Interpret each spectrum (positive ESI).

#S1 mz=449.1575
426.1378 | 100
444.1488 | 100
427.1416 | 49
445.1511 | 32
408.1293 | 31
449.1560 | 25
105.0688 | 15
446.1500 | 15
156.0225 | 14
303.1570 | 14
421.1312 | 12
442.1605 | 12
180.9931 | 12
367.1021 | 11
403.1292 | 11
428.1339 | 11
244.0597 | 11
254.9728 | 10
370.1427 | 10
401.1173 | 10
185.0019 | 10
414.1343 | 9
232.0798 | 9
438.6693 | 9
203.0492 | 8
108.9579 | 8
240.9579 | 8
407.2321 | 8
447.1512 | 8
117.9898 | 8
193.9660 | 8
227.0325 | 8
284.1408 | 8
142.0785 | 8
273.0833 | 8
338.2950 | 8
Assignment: Small ions: 105.0688 C8H9+. RT = 7.5 min

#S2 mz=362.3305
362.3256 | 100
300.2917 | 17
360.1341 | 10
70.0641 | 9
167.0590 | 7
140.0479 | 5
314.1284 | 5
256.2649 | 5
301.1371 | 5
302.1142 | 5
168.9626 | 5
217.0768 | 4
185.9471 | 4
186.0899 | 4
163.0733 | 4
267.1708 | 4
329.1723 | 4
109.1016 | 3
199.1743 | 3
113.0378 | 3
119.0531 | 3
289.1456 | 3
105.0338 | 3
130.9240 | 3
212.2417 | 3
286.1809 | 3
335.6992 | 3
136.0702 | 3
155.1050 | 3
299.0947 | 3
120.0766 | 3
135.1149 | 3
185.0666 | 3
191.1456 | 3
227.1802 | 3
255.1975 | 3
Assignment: Small ions: 113.0378 C9H5+, 109.1016 C8H13+, 70.0641 C4H8N+. RT = 7.5 min

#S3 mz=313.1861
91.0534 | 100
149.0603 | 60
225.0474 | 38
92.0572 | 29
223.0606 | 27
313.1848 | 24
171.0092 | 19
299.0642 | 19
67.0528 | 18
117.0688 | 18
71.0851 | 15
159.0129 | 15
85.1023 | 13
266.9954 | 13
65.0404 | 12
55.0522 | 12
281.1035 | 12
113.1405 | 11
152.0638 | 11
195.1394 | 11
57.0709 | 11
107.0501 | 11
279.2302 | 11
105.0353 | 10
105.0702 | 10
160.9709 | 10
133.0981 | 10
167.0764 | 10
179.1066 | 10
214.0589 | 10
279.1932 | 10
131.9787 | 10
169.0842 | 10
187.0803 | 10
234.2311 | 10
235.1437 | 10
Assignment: Small ions: 105.0702 C8H9+, 91.0534 C7H7+, 71.0851 C5H11+. RT = 7.5 min

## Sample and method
MS platform: Xevo G2 Q-Tof
Run details: run type: medium control; treatment: alanine
Project: Stachybotrys at
Keywords: spirolactans
